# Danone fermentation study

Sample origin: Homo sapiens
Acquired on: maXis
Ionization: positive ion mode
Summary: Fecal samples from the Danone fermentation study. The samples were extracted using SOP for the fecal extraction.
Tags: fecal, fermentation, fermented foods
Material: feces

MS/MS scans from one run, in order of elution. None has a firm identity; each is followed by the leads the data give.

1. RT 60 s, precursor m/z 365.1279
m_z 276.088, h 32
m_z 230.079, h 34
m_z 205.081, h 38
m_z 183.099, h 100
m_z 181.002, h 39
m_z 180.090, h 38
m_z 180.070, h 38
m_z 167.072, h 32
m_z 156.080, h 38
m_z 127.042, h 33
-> Fragments with one fitting formula: 156.080 C11H10N+.

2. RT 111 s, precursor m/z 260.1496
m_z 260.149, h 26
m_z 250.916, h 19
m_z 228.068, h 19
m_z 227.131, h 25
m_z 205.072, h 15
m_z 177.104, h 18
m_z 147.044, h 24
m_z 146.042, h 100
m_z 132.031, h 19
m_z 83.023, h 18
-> Best ion formula, uncertain: C12H22NO5+. A better scan would help confirm this. Some main peaks are unassigned, so the spectrum may be mixed.

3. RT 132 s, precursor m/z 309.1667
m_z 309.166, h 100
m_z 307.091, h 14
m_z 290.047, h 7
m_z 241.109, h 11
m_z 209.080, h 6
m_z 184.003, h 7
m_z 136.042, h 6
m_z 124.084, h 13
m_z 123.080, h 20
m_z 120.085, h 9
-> Unknown.

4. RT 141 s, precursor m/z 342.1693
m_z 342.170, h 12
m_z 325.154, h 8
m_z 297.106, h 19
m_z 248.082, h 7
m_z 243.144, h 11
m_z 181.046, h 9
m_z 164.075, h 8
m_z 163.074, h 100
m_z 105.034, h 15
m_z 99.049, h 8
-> Best ion formula, uncertain: C20H24NO4+. Some main peaks are unassigned, so the spectrum may be mixed.

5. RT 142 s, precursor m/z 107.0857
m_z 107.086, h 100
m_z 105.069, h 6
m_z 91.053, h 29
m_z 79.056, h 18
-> The ion is C8H11+. A better scan would help confirm this.

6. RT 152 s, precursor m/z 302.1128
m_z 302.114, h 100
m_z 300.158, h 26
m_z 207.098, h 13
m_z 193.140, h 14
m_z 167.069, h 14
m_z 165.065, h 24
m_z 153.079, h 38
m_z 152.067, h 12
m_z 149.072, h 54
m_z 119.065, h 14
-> The ion is C15H16N3O4+. A better scan would help confirm this.

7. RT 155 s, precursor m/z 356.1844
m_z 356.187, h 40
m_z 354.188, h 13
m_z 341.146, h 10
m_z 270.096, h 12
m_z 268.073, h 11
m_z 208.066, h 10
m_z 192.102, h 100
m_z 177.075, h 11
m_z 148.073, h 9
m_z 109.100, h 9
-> Best ion formula, uncertain: C21H26NO4+. Confidence 0.86.
Peaks:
  109.100: C8H13+
  192.102: C11H14NO2+
  268.073: C16H12O4+•
  356.187: C21H26NO4+ precursor

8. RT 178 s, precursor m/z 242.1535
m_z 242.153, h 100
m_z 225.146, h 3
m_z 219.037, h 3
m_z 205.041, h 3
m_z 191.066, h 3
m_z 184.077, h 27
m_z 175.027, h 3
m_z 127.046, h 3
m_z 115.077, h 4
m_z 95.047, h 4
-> Unassigned.

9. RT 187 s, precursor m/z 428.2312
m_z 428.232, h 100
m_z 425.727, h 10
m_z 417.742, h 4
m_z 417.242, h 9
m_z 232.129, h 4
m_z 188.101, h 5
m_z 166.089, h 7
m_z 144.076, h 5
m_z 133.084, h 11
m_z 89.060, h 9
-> Fragments with one fitting formula: 144.076 C5H10N3O2+, 89.060 C4H9O2+. Commonly read as 89.060 (polyethylene glycol unit), though other structures fit.

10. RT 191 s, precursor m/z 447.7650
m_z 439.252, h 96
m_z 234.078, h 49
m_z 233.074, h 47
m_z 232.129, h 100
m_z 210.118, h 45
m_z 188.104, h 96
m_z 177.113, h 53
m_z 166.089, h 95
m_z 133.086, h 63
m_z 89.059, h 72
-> Fragments with one fitting formula: 89.059 C4H9O2+. Commonly read as 89.059 (polyethylene glycol unit), though other structures fit.

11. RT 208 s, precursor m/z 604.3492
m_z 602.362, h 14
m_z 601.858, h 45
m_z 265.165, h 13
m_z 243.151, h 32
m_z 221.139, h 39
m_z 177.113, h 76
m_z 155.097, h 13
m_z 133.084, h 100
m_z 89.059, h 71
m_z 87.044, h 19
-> Fragments with one fitting formula: 89.059 C4H9O2+, 87.044 C4H7O2+. Commonly read as 89.059 (polyethylene glycol unit), though other structures fit.

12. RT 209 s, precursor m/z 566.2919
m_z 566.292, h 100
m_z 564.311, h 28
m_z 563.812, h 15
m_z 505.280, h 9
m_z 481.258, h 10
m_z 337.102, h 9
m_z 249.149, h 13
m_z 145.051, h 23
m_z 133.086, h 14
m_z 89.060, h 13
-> Fragments with one fitting formula: 133.086 C6H13O3+, 89.060 C4H9O2+. Commonly read as 133.086 (polyethylene glycol unit), 89.060 (polyethylene glycol unit), though other structures fit.

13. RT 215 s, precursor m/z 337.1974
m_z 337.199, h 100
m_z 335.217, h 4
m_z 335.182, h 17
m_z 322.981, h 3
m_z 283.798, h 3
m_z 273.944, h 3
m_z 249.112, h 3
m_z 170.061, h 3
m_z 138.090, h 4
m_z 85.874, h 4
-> Best ion formula, uncertain: C15H25N6O3+. A better scan would help confirm this.

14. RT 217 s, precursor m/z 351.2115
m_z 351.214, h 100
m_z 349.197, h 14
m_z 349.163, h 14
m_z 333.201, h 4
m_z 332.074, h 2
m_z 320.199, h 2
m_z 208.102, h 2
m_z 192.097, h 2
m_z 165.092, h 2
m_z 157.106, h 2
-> Precursor loses H2O to 333.201. Fragments with one fitting formula: 165.092 C10H13O2+.

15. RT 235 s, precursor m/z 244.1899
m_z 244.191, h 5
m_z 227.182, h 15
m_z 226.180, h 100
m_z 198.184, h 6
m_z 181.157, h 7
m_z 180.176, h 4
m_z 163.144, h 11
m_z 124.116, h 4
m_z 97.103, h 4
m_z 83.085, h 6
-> The ion is C13H26NO3+. A better scan would help confirm this. Confidence 0.93.
Peaks:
  83.085: C6H11+
  198.184: C12H24NO+ (CH2O2 lost)
  226.180: C13H24NO2+ (H2O lost)
  244.191: C13H26NO3+ precursor

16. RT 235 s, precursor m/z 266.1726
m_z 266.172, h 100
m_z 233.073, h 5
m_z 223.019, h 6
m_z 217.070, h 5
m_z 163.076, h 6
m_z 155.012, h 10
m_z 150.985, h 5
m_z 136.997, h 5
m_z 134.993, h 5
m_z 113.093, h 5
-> The ion is C13H25NNaO3+. Another ion of the same compound would help confirm this.

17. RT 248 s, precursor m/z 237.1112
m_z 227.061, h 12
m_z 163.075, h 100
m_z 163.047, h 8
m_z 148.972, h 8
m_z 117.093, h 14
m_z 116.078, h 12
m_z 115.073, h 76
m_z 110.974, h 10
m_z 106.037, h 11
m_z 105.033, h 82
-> Ion C13H17O4+, likely [M+H]+ of C13H16O4; structure open. Class: Benzene and substituted derivatives. A better scan would help confirm this. Confidence 0.89.
Peaks:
  105.033: C7H5O+
  163.075: C10H11O2+ (C3H6O2 lost)

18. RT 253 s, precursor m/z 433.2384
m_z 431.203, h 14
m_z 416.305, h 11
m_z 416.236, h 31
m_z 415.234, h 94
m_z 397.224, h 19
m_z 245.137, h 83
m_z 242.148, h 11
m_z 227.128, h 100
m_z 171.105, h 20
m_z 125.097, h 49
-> Fragments with one fitting formula: 125.097 C8H13O+.

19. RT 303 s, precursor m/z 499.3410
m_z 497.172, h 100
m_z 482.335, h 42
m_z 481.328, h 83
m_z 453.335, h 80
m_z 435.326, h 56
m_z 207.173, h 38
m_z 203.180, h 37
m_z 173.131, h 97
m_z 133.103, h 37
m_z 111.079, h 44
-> Ion C31H47O5+, likely [M+H]+ of C31H46O5; structure open. Class: Prenol lipids. Confidence 0.88.
Peaks:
  173.131: C13H17+
  435.326: C30H43O2+ (CH2O2 + H2O lost)
  453.335: C30H45O3+ (CH2O2 lost)
  481.328: C31H45O4+ (H2O lost)

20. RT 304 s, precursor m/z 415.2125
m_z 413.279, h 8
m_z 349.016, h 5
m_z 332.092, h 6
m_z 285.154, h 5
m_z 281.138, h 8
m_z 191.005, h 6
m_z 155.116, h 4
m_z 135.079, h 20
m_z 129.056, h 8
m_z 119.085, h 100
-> Best ion formula, uncertain: C24H31O6+. Confidence 0.65.
Peaks:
  119.085: C9H11+
  281.138: C15H21O5+

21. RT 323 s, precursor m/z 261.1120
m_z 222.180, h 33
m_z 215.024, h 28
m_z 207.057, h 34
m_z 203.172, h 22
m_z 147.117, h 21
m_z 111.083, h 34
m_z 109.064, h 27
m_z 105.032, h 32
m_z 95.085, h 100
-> Fragments with one fitting formula: 147.117 C11H15+, 95.085 C7H11+.

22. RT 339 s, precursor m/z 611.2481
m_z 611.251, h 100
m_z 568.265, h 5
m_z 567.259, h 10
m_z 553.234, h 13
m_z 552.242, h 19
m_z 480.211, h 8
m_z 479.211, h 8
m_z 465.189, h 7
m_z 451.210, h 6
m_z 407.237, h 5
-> Precursor loses CO2 to 567.259, C6H10O4 to 465.189.

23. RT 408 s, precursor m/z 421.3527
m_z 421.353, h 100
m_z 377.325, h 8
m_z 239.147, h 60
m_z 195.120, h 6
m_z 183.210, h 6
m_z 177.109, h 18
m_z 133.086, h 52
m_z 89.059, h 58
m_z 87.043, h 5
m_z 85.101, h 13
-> Ion C23H49O6+, likely [M+H]+ of C23H48O6; structure open. Class: Organooxygen compounds. A better scan would help confirm this. Confidence 0.82.
Candidates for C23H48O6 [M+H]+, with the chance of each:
  2-[2-[2-[2-(2-tridecoxyethoxy)ethoxy]ethoxy]ethoxy]ethanol, CCCCCCCCCCCCCOCCOCCOCCOCCOCCO: 0.25
  none of these: 0.75
Peaks:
  85.101: C6H13+
  87.043: C4H7O2+
  183.210: C13H27+
  239.147: C10H23O6+
  377.325: C21H45O5+ (C2H4O lost)
  421.353: C23H49O6+ precursor

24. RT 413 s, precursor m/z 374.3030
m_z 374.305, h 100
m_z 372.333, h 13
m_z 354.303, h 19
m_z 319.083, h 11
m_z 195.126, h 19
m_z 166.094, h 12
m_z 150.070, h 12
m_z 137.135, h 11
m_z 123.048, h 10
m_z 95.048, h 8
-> The ion is C22H41NNaO2+. Another ion of the same compound would help confirm this.

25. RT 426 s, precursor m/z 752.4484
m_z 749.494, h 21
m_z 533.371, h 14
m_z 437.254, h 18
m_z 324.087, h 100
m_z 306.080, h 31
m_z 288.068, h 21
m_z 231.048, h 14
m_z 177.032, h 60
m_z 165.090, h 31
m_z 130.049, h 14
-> Fragments with one fitting formula: 130.049 C5H8NO3+.

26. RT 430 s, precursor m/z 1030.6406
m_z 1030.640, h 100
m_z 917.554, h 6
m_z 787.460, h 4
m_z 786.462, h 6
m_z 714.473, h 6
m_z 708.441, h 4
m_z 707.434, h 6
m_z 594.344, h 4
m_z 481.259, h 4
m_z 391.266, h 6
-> Ion C51H89N7NaO13+, likely [M+Na]+ of C51H89N7O13; structure open. Confidence 0.94.
Candidates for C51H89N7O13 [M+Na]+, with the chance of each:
  CCC(C)C1NC(=O)C(CC(C)C)NC(=O)C(CC(=O)O)NC(=O)C(C(C)C)NC(=O)C(CC(C)C)NC(=O)C(CC(C)C)NC(=O)C(CCC(=O)O)NC(=O)CC(CCCCCCCC(C)C)OC1=O: 0.08
  Surfactin A, CC(C)CCCCCCCC1CC(=O)NC(CCC(=O)O)C(=O)NC(CC(C)C)C(=O)NC(CC(C)C)C(=O)NC(C(C)C)C(=O)NC(CC(=O)O)C(=O)NC(CC(C)C)C(=O)NC(CC(C)C)C(=O)O1: 0.06
  Gageostatin C, CCC(C)CC(C)CCCC=CC(=O)NC(CCC(=O)O)C(=O)NC(CC(C)C)C(=O)NC(CC(C)C)C(=O)NC(C(=O)NC(CC(=O)O)C(=O)NC(CC(C)C)C(=O)NC(CC(C)C)C(=O)O)C(C)C: 0.06
  CCCCCCCCCCCCC1OC(=O)C(CC(C)C)NC(=O)C(CC(C)C)NC(=O)C(CC(=O)O)NC(=O)C(C(C)C)NC(=O)C(CC(C)C)NC(=O)C(C(C)C)NC(=O)C(CCC(=O)O)NC1=O: 0.06
  COC(=O)CCC1NC(=O)CC(CCCCCCC(C)C)OC(=O)C(C(C)C)NC(=O)C(CC(C)C)NC(=O)C(CC(=O)OC)NC(=O)C(C(C)C)NC(=O)C(CC(C)C)NC(=O)C(CC(C)C)NC1=O: 0.05
  none of these: 0.69

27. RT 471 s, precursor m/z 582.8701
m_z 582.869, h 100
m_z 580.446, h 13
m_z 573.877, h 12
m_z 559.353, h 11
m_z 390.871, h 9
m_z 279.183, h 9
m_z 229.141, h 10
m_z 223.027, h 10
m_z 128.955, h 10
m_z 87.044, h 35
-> Fragments with one fitting formula: 87.044 C4H7O2+.

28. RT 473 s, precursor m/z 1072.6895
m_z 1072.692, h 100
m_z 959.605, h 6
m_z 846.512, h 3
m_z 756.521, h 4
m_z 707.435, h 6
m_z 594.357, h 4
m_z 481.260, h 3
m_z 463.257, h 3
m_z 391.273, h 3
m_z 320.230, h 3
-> Likely Surfactin D, CC(C)CCCCCCCCCCC1CC(=O)NC(CCC(=O)O)C(=O)NC(CC(C)C)C(=O)NC(CC(C)C)C(=O)NC(C(C)C)C(=O)NC(CC(=O)O)C(=O)NC(CC(C)C)C(=O)NC(CC(C)C)C(=O)O1 or a close isomer (C54H95N7O13, [M+Na]+). Class: Peptidomimetics. Confidence 0.75.

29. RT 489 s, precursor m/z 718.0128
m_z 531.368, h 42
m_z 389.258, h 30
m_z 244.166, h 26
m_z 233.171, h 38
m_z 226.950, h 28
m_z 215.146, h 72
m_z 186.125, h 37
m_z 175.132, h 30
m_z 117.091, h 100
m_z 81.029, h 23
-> Fragments with one fitting formula: 117.091 C6H13O2+.

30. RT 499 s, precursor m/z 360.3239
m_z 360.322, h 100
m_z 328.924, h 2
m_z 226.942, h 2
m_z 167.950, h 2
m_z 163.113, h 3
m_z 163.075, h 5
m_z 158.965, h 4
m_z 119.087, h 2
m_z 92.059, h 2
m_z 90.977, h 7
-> The ion is C22H43NNaO+. Another ion of the same compound would help confirm this.

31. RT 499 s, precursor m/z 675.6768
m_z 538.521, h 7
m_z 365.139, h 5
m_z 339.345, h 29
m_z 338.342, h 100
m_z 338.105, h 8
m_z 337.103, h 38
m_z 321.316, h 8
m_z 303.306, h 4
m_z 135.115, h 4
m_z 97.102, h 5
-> Tentatively the lipid FA 22:1 amide (C22H43NO, [2M+H]+). Another ion of the same compound would help confirm this. Confidence 0.59.
Peaks:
  97.102: C7H13+
  303.306: C22H39+
  321.316: C22H41O+
  338.342: C22H44NO+

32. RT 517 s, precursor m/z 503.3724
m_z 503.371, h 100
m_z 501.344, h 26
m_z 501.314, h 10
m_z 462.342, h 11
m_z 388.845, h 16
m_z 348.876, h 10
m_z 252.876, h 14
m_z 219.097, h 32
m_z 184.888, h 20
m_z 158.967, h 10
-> Best ion formula, uncertain: C31H51O5+.

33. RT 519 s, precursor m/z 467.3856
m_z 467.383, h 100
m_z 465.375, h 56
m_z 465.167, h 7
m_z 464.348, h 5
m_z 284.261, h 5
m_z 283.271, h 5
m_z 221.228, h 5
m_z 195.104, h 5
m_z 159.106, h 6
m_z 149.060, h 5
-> Best ion formula, uncertain: C30H52NaO2+. A better scan would help confirm this.

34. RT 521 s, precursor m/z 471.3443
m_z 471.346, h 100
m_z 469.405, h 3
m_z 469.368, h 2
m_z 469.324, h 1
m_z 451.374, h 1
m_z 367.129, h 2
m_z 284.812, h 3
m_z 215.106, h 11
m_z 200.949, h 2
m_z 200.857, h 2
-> Best ion formula, uncertain: C28H48NaO4+. A better scan would help confirm this.
